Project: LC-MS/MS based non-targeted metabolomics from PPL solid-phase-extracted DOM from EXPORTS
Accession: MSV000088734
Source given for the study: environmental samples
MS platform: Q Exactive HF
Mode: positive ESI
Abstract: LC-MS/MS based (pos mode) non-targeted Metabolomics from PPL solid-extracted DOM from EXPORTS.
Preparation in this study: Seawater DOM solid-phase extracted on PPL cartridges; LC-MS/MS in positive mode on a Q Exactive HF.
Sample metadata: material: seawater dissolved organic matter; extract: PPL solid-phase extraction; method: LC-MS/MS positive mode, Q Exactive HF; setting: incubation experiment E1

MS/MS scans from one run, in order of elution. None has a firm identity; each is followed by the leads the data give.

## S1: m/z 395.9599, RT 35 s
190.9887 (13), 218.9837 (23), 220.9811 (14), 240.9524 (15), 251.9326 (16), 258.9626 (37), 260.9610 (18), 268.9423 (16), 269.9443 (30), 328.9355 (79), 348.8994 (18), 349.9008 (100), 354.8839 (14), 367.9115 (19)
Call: Reads as inorganic or metal-containing ion. Estimated probability 0.80.

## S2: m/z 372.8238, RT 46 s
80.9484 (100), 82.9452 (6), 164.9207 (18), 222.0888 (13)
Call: Reads as inorganic or metal-containing ion. Estimated probability 0.65.

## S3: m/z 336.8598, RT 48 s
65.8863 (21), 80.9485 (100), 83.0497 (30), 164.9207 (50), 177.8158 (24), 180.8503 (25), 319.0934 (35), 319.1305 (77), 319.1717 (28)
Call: Reads as inorganic or metal-containing ion. Estimated probability 0.80.

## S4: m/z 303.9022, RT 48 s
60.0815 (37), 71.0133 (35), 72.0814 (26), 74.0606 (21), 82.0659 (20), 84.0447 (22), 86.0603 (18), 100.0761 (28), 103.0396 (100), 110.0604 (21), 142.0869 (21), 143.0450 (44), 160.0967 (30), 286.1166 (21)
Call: Small ions: 103.0396 C4H7O3+, 100.0761 C5H10NO+, 71.0133 C3H3O2+.

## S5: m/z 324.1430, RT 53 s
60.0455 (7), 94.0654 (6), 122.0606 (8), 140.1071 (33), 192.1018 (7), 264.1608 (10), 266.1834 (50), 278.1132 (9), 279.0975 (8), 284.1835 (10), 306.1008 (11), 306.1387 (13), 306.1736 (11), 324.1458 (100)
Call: Mass differences fit C5H8O4 to 192.1018. Small ions: 140.1071 C8H14NO+, 122.0606 C7H8NO+, 94.0654 C6H8N+.

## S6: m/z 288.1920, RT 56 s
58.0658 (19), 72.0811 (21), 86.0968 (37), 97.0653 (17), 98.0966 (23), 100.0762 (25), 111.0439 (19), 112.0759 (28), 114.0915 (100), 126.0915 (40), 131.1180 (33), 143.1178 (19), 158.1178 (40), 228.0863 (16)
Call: Main product ions: 158.1178 C8H16NO2+, 126.0915 C7H12NO+, 114.0915 C6H12NO+, 86.0968 C5H12N+. Tentative composition C13H26N3O4+. Estimated probability 0.68.

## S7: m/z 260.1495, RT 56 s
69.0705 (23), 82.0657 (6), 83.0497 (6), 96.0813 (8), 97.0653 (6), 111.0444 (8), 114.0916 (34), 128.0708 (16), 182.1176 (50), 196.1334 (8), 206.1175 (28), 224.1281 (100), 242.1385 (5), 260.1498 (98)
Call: Mass differences fit 2 H2O to 224.1281, 3 H2O to 206.1175, C6H10O4 to 114.0916. Likely formula C12H21NO5 ([M+H]+, ion C12H22NO5+). Estimated probability 0.84.

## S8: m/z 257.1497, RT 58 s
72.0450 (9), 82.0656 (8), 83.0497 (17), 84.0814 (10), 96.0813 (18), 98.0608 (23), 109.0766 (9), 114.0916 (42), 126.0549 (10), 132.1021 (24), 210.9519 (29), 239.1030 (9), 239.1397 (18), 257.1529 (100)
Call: Mass differences fit H2O to 239.1397. Small ions: 132.1021 C6H14NO2+, 114.0916 C6H12NO+, 98.0608 C5H8NO+.

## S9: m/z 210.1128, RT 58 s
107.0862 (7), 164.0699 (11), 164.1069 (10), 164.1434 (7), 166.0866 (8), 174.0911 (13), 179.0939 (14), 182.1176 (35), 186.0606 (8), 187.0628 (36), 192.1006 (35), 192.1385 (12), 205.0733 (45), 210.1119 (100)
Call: Mass differences fit CO to 182.1176, 2 H2O to 174.0911, CH2O2 to 164.1069. Tentative composition C11H16NO3+.

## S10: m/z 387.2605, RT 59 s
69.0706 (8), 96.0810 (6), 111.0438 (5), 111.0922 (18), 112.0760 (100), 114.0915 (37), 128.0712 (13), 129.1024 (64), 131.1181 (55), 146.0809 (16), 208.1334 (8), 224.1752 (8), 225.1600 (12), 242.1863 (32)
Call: Small ions: 131.1181 C6H15N2O+, 129.1024 C6H13N2O+, 112.0760 C6H10NO+. Tentative formulas, best first: C18H35N4O5+ 0.22.

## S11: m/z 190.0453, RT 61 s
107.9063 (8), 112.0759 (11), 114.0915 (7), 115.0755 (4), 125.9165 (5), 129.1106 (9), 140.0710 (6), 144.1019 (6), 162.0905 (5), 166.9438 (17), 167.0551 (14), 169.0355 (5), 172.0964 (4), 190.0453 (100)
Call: Not annotated.

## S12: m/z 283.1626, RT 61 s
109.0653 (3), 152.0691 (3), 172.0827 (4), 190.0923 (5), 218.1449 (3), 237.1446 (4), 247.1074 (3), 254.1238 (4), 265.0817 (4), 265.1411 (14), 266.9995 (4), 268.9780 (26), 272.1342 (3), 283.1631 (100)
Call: The ion is C12H24N2NaO4+. Another ion of the same compound would help confirm this.

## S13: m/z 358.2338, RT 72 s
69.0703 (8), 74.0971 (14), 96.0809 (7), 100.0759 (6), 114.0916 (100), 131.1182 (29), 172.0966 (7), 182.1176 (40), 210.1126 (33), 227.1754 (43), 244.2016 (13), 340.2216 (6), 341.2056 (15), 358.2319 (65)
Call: Small ions: 131.1182 C6H15N2O+, 114.0916 C6H12NO+, 74.0971 C4H12N+.

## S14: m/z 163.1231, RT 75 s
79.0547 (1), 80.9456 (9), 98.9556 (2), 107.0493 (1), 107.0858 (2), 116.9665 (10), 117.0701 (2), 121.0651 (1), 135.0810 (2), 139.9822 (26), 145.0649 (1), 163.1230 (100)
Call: Tentative composition C10H15N2+. May be an in-source fragment.

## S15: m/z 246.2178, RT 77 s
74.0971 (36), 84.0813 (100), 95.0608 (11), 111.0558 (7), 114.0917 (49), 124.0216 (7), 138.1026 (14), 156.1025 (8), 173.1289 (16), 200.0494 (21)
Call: Small ions: 114.0917 C6H12NO+, 84.0813 C5H10N+, 74.0971 C4H12N+. Tentative formulas, best first: C12H28N3O2+ 0.37.
